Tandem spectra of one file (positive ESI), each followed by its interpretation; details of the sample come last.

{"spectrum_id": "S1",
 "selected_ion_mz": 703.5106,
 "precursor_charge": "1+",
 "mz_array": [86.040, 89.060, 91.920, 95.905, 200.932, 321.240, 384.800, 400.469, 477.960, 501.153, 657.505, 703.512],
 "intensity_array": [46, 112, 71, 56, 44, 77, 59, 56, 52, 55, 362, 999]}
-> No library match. Candidate ion formulas, none certain: C37H71N2O10+, score 0.40. Precursor loses CH2O2 to 657.505. By mass alone: 89.060 C4H9O2+. RT 658 s.

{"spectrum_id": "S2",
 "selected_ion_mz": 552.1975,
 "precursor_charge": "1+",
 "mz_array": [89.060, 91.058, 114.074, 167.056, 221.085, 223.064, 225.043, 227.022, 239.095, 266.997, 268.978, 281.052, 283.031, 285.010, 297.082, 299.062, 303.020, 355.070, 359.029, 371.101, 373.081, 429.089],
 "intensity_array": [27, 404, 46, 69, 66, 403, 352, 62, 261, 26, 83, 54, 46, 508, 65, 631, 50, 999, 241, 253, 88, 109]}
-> Likely siloxane background ion. RT 662 s.

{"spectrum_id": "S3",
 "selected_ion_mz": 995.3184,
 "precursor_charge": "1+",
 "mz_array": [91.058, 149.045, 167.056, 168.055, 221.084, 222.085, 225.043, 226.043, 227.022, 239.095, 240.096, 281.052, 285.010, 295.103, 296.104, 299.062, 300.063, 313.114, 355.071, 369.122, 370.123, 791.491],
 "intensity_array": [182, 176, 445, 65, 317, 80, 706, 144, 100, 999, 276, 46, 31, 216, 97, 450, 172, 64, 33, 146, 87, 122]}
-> Likely siloxane background ion. RT 659 s.

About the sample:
Organism: Mus musculus
MS platform: Q Exactive
Study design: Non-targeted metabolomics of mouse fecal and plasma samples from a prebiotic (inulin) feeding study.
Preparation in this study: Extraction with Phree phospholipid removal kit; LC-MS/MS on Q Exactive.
Extract: Phree phospholipid removal kit
Treatment: inulin prebiotic
Material: plasma
Title: Plasma and Fecal Samples
